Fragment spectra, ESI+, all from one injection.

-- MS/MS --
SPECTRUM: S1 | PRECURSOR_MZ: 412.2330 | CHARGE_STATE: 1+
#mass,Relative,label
81.0701,12,C6H9+
85.0650,63,C5H9O+
93.0700,9,C7H9+
95.0856,17,C7H11+
99.0441,10,C5H7O2+
107.0857,30,C8H11+
109.0650,25,C7H9O+
121.1013,42,C9H13+
123.0804,10,C8H11O+
125.0597,9,C7H9O2+
125.0962,13,C8H13O+
131.0857,13,C10H11+
139.1118,20,C9H15O+
149.0599,35,C9H9O2+
149.0961,29,C10H13O+
167.1069,100,C10H15O2+
185.1174,13,C10H17O3+
267.1219,9,C14H19O5+ (C7H15NO2 lost)
317.1750,9,C19H25O4+ (C2H9NO3 lost)
331.1542,10,C19H23O5+ (C2H11NO2 lost)
331.1911,15,C20H27O4+ (CH7NO3 lost)
349.1656,12,C19H25O6+ (C2H9NO lost)
349.2001,9,C20H29O5+ (CH5NO2 lost)
359.1853,19,C21H27O5+ (2 H2O + NH3 lost)
377.1587,22,
377.1971,21,C21H29O6+ (H2O + NH3 lost)
395.1656,14,
395.2169,9,
Annotation: Ion C21H34NO7+, likely [M+NH4]+ of C21H30O7; structure open. RT 459 s.

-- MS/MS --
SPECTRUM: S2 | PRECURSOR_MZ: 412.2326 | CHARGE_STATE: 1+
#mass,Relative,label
81.0701,7,C6H9+
85.0649,75,C5H9O+
93.0700,7,C7H9+
95.0856,10,C7H11+
99.0441,5,C5H7O2+
105.0336,5,C7H5O+
107.0856,21,C8H11+
109.0649,21,C7H9O+
121.1013,34,C9H13+
123.0806,5,C8H11O+
125.0962,11,C8H13O+
131.0855,11,C10H11+
139.1117,15,C9H15O+
149.0598,38,C9H9O2+
149.0962,21,C10H13O+
167.1068,100,C10H15O2+
171.1167,4,C13H15+
185.1174,11,C10H17O3+
192.1148,6,
199.1326,15,C11H19O3+
211.0960,7,C11H15O4+
331.1917,6,
349.2011,5,C20H29O5+ (CH5NO2 lost)
359.0491,4,
359.1846,5,C21H27O5+ (2 H2O + NH3 lost)
361.0265,14,
363.1820,5,
377.1980,6,
Annotation: Ion C21H34NO7+, likely [M+NH4]+ of C21H30O7; structure open. RT 483 s.

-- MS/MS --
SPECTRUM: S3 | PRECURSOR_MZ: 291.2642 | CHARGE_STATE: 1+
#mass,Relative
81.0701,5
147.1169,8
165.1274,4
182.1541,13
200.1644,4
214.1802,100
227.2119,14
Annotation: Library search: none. Ranked ion formulas (unconfirmed): C15H35N2O3+ (70% of fragment height). Fragments with one fitting formula: 81.0701 C6H9+. RT 466 s.

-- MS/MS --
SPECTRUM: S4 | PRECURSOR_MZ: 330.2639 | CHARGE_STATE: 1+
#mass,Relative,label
81.0702,18,C6H9+
93.0699,23,C7H9+
95.0492,17,C6H7O+
95.0857,20,C7H11+
99.0442,17,C5H7O2+
107.0856,25,C8H11+
109.0647,16,C7H9O+
109.1014,18,C8H13+
119.0856,30,C9H11+
121.1013,24,C9H13+
123.0804,19,C8H11O+
127.0756,18,C7H11O2+
133.1013,27,C10H13+ (C8H23NO4 lost)
143.0858,20,C11H11+ (C7H25NO4 lost)
147.1171,26,C11H15+ (C7H21NO4 lost)
153.0911,26,C9H13O2+ (C9H23NO2 lost)
157.1014,31,C12H13+ (C6H23NO4 lost)
159.1169,77,C12H15+ (C6H21NO4 lost)
161.0965,19,C11H13O+ (C7H23NO3 lost)
171.1171,16,C13H15+ (C5H21NO4 lost)
173.1325,58,C13H17+ (C5H19NO4 lost)
199.1481,49,C15H19+ (C3H17NO4 lost)
217.1593,73,C15H21O+ (C3H15NO3 lost)
235.1696,100,C15H23O2+ (C3H13NO2 lost)
245.9201,21,
253.1794,25,C15H25O3+ (C3H11NO lost)
281.1750,24,
295.1543,21,
Annotation: Ion C18H36NO4+, likely [M+NH4]+ of C18H32O4; structure open. RT 467 s.

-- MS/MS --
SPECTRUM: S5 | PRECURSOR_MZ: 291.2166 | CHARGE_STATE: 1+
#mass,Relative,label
79.0544,16,C6H7+
81.0701,51,C6H9+
93.0698,17,C7H9+ (C8H22O5 lost)
97.0649,31,C6H9O+ (C9H22O4 lost)
99.0805,54,C6H11O+ (C9H20O4 lost)
105.0699,15,C8H9+ (C7H22O5 lost)
107.0856,20,C8H11+ (C7H20O5 lost)
109.0648,16,C7H9O+ (C8H22O4 lost)
115.0755,72,C6H11O2+ (C9H20O3 lost)
117.0911,18,C6H13O2+ (C9H18O3 lost)
119.0856,20,C9H11+ (C6H20O5 lost)
131.0855,21,C10H11+ (C5H20O5 lost)
133.1011,17,C10H13+ (C5H18O5 lost)
135.0804,16,C9H11O+ (C6H20O4 lost)
145.1010,20,C11H13+ (C4H18O5 lost)
147.0807,17,C10H11O+ (C5H20O4 lost)
157.1025,19,
157.1225,100,C9H17O2+ (C6H14O3 lost)
159.1168,18,C12H15+ (C3H16O5 lost)
171.1169,21,
218.1178,27,
227.1428,22,
231.1354,18,
245.1539,33,
255.1373,16,
273.1098,20,
273.1490,41,
273.1849,27,
Annotation: Ion C15H31O5+, likely [M+H]+ of C15H30O5; structure open. RT 454 s.

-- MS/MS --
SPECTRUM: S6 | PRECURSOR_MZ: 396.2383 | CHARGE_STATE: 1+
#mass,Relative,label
81.0701,39,C6H9+
85.0649,82,C5H9O+
95.0856,44,C7H11+
100.0758,29,
107.0856,37,C8H11+
109.0647,27,C7H9O+
109.1012,27,C8H13+
121.1013,31,C9H13+
123.0803,25,C8H11O+
145.1011,26,C11H13+
149.0960,29,C10H13O+
153.0912,26,C9H13O2+
159.1172,25,C12H15+
229.1428,41,C12H21O4+ (C9H13NO2 lost)
287.1646,35,C18H23O3+ (C3H11NO3 lost)
297.1854,25,C20H25O2+ (CH9NO4 lost)
301.1434,25,C18H21O4+ (C3H13NO2 lost)
315.1588,42,C19H23O4+ (C2H11NO2 lost)
315.1958,49,C20H27O3+ (CH7NO3 lost)
319.1538,27,C18H23O5+ (C3H11NO lost)
333.1696,68,C19H25O5+ (C2H9NO lost)
333.2065,37,C20H29O4+ (CH5NO2 lost)
343.1536,39,
343.1916,75,
361.1640,100,
361.2020,81,C21H29O5+ (H2O + NH3 lost)
379.1749,92,
379.2136,27,
Annotation: Composition C21H34NO6+; not identified further. RT 469 s.

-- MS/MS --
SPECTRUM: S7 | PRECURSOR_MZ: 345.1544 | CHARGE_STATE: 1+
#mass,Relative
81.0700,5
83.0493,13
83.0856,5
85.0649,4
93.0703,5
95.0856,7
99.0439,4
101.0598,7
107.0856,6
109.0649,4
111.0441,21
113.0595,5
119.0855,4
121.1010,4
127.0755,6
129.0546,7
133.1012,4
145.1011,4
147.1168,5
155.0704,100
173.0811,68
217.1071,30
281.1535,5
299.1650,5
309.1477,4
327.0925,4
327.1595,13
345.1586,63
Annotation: Possibly a dimer of the ion at 173.0811. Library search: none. Ranked ion formulas (unconfirmed): C16H25O8+ (88% of fragment height). If C16H25O8+: assigned ions: 217.1071 C10H17O5+, 173.0811 C8H13O4+, 155.0704 C8H11O3+, 147.1168 C11H15+, 145.1011 C11H13+, 133.1012 C10H13+, 129.0546 C6H9O3+, 127.0755 C7H11O2+, 121.1010 C9H13+, 119.0855 C9H11+, 113.0595 C6H9O2+, 111.0441 C6H7O2+, 109.0649 C7H9O+, 107.0856 C8H11+, 101.0598 C5H9O2+, 99.0439 C5H7O2+, 95.0856 C7H11+, 93.0703 C7H9+, 85.0649 C5H9O+, 83.0856 C6H11+, 83.0493 C5H7O+, 81.0700 C6H9+. RT 459 s.

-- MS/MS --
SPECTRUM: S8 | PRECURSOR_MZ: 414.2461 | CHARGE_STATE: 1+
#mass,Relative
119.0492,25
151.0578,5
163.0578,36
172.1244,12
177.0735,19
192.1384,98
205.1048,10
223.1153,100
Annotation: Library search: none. Ranked ion formulas (unconfirmed): C25H36NO2S+ (97% of fragment height). Top candidate: [M+H]+ of C25H35NO2S. If C25H36NO2S+: fragments: 223.1153 C13H19OS+, 205.1048 C13H17S+, 192.1384 C12H18NO+, 177.0735 C11H13S+, 163.0578 C10H11S+, 151.0578 C9H11S+, 119.0492 C8H7O+. RT 481 s.

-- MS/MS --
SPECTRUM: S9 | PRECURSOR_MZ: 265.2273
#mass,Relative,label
81.0701,13,C6H9+ (C10H20N2O lost)
93.0698,11,C7H9+ (C9H20N2O lost)
95.0492,10,C6H7O+ (C10H22N2 lost)
95.0855,11,C7H11+ (C9H18N2O lost)
99.0441,9,
105.0700,14,C8H9+ (C8H20N2O lost)
107.0856,18,C8H11+ (C8H18N2O lost)
109.1015,10,C8H13+ (C8H16N2O lost)
119.0492,24,C8H7O+ (C8H22N2 lost)
119.0856,14,C9H11+ (C7H18N2O lost)
121.1013,13,C9H13+ (C7H16N2O lost)
123.0806,9,C8H11O+ (C8H18N2 lost)
131.0855,15,C10H11+ (C6H18N2O lost)
133.1013,17,C10H13+ (C6H16N2O lost)
145.1012,24,C11H13+ (C5H16N2O lost)
147.1169,9,C11H15+ (C5H14N2O lost)
159.1170,14,
161.0964,9,
187.1482,42,C14H19+ (C2H10N2O lost)
192.1383,100,C12H18NO+ (C4H11N lost)
205.1224,12,
205.1588,27,C14H21O+ (C2H8N2 lost)
207.1017,17,
215.1429,11,
219.1381,10,
233.1541,9,
247.1337,17,
247.1694,16,
Annotation: Tentative composition C16H29N2O+. This spectrum alone may not be enough to confirm it. RT 481 s.

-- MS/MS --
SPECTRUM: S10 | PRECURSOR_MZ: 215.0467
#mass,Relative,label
81.0701,15,C6H9+ (C3H3O4P lost)
91.0542,10,C7H7+ (C2H5O4P lost)
93.0699,11,C7H9+ (C2H3O4P lost)
95.0493,11,C6H7O+ (C3H5O3P lost)
95.0856,27,C7H11+ (C2HO4P lost)
98.9842,11,H4O4P+ (C9H8 lost)
107.0492,12,C7H7O+ (C2H5O3P lost)
107.0858,13,C8H11+ (CHO4P lost)
109.1013,24,
115.0543,21,C9H7+ (H5O4P lost)
117.0698,24,C9H9+ (H3PO4 lost)
119.0855,15,C9H11+ (HO4P lost)
133.1014,10,
135.0805,10,C9H11O+ (HPO3 lost)
137.0960,10,
145.1016,11,
155.0858,10,
157.1012,11,
159.1171,20,
169.1007,15,
173.0961,27,
175.0156,88,C6H8O4P+ (C3H4 lost)
187.0155,100,C7H8O4P+ (C2H4 lost)
187.1118,23,
197.0961,17,
197.1327,11,
205.0268,13,
215.0472,66,precursor
Annotation: Ion C9H12O4P+, likely [M+H]+ of C9H11O4P; structure open. RT 462 s.

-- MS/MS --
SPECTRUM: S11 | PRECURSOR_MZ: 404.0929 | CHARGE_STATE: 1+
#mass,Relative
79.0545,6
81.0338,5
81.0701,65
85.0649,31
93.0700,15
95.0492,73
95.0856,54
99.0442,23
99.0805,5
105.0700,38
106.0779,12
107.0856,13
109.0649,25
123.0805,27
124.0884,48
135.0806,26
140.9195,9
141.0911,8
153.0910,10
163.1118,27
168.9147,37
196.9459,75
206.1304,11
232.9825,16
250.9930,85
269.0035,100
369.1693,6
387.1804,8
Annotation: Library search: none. Ranked ion formulas (unconfirmed): C16H23NO7PS+ (84% of fragment height). Fragments with one fitting formula: 163.1118 C11H15O+, 153.0910 C9H13O2+, 141.0911 C8H13O2+, 135.0806 C9H11O+, 123.0805 C8H11O+, 109.0649 C7H9O+, 107.0856 C8H11+, 105.0700 C8H9+, 99.0805 C6H11O+, 99.0442 C5H7O2+, 95.0856 C7H11+, 95.0492 C6H7O+, 93.0700 C7H9+, 85.0649 C5H9O+, 81.0701 C6H9+, 81.0338 C5H5O+, 79.0545 C6H7+. RT 466 s.

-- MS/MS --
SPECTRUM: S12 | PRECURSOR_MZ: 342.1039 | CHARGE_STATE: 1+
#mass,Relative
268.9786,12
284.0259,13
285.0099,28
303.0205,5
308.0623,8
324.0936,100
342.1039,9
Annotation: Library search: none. No confident formula. Precursor loses H2O to 324.0936. RT 456 s.

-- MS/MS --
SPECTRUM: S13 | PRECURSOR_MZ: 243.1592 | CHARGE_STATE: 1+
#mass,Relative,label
79.0545,6,C6H7+ (C7H16O4 lost)
81.0701,27,C6H9+ (C7H14O4 lost)
83.0857,10,C6H11+ (C7H12O4 lost)
91.0542,11,C7H7+ (C6H16O4 lost)
93.0700,14,C7H9+ (C6H14O4 lost)
95.0856,38,C7H11+ (C6H12O4 lost)
97.0649,10,C6H9O+ (C7H14O3 lost)
105.0700,17,C8H9+ (C5H14O4 lost)
107.0856,11,C8H11+ (C5H12O4 lost)
109.0649,7,C7H9O+ (C6H14O3 lost)
109.1012,8,C8H13+ (C5H10O4 lost)
119.0856,25,C9H11+ (C4H12O4 lost)
121.1013,12,C9H13+ (C4H10O4 lost)
123.0805,19,C8H11O+ (C5H12O3 lost)
123.1170,5,C9H15+ (C4H8O4 lost)
133.1013,23,C10H13+ (C3H10O4 lost)
135.1169,12,C10H15+ (C3H8O4 lost)
137.1326,15,C10H17+ (C3H6O4 lost)
147.1169,10,C11H15+ (C2H8O4 lost)
161.1326,95,C12H17+ (CH6O4 lost)
171.1169,20,C13H15+ (H8O4 lost)
179.1431,49,C12H19O+ (CH2O2 + H2O lost)
183.1171,7,
189.1275,29,C13H17O+ (3 H2O lost)
207.1378,19,C13H19O2+ (2 H2O lost)
215.0107,44,
225.1486,17,C13H21O3+ (H2O lost)
243.1593,100,precursor
Annotation: Tentatively the lipid FA 13:2;O2 (C13H22O4, [M+H]+). RT 472 s.

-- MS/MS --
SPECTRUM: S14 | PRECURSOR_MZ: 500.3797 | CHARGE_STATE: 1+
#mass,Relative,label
99.0806,5,C6H11O+
115.0755,11,C6H11O2+
117.0911,100,C6H13O2+
175.1330,45,C9H19O3+
233.1749,14,C12H25O4+
483.3526,7,C24H51O9+ (NH3 lost)
Annotation: [M+NH4]+ of C24H50O9, probably PPG (8), CC(O)COC(C)COC(C)COC(C)COC(C)COC(C)COC(C)COC(C)CO. RT 470 s.
Structure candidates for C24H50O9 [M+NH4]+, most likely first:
PPG (8), CC(O)COC(C)COC(C)COC(C)COC(C)COC(C)COC(C)COC(C)CO: 0.75
OCCCOCCCOCCCOCCCOCCCOCCCOCCCOCCCO: 0.05
CC(O)COC(C)COC(C)COC(C)COCC(C)OCC(C)OCC(C)OCC(C)O: 0.04
none of these: 0.16

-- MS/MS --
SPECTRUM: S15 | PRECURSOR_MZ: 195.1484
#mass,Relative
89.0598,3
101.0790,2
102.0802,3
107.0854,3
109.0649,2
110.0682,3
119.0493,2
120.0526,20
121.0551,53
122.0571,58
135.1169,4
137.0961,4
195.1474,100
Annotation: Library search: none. No confident formula. Fragments with one fitting formula: 137.0961 C9H13O+, 135.1169 C10H15+. RT 478 s.

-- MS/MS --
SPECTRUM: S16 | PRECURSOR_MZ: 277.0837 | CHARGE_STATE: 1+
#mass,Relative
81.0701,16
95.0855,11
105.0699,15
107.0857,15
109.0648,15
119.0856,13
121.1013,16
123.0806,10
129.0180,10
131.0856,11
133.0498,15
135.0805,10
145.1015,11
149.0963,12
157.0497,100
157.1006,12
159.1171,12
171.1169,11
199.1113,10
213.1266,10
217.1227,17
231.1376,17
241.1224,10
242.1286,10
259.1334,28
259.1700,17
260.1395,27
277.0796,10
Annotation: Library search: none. Ranked ion formulas (unconfirmed): C11H18O6P+ (60% of fragment height). Fragments with one fitting formula: 157.0497 C7H9O4+, 149.0963 C10H13O+, 135.0805 C9H11O+, 133.0498 C5H9O4+, 131.0856 C10H11+, 129.0180 C5H5O4+, 123.0806 C8H11O+, 121.1013 C9H13+, 119.0856 C9H11+, 109.0648 C7H9O+, 107.0857 C8H11+, 105.0699 C8H9+, 95.0855 C7H11+, 81.0701 C6H9+. RT 461 s.

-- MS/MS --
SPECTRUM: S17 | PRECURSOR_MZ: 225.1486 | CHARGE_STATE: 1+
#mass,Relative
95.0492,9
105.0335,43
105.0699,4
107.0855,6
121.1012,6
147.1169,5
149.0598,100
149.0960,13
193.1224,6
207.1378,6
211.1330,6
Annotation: Ion C13H21O3+, likely [M+H]+ of C13H20O3; structure open. Much of the strong signal is not assigned to this ion. RT 467 s.

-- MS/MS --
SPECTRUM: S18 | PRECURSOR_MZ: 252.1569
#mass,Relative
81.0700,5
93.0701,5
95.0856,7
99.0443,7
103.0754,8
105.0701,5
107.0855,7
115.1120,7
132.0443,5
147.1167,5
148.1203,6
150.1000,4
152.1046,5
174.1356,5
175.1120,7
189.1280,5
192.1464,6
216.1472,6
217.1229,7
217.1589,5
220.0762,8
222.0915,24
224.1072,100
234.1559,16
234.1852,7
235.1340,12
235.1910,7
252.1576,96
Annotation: Tentative composition C12H23NNaO3+. A better scan would help confirm this. RT 483 s.

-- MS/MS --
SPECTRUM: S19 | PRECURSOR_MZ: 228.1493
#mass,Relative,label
81.0702,32,C6H9+ (C8H9N3 lost)
83.0857,25,C6H11+ (C8H7N3 lost)
91.0543,8,C7H7+ (C7H11N3 lost)
93.0699,12,C7H9+ (C7H9N3 lost)
95.0856,62,C7H11+ (C7H7N3 lost)
97.0649,8,
97.1013,17,C7H13+ (C7H5N3 lost)
100.1121,11,C6H14N+ (C8H4N2 lost)
101.1157,12,
107.0855,8,C8H11+ (C6H7N3 lost)
109.1012,41,C8H13+ (C6H5N3 lost)
111.0805,11,
119.0859,17,C9H11+ (C5H7N3 lost)
121.1013,10,C9H13+ (C5H5N3 lost)
123.0803,7,
123.1170,9,C9H15+ (C5H3N3 lost)
129.0697,13,C10H9+ (C4H9N3 lost)
133.1014,22,C10H13+ (C4H5N3 lost)
137.0964,8,
147.1169,10,C11H15+ (C3H3N3 lost)
149.0600,17,
151.1123,12,
151.1482,8,
175.1484,62,
184.1124,22,C13H14N+ (CH4N2 lost)
193.1589,30,
211.1688,7,
228.1497,100,precursor
Annotation: Tentative composition C14H18N3+. RT 480 s.

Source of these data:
Source given for the study: environmental samples
Acquired on: Q Exactive
Preparation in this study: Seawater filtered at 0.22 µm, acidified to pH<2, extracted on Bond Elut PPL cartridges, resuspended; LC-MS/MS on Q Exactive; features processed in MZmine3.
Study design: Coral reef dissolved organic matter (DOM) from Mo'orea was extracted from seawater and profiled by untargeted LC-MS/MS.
Material: seawater DOM (PPL extract)
Setting: coral reef, Mo'orea
Method: Q Exactive LC-MS/MS, PPL extract
Study: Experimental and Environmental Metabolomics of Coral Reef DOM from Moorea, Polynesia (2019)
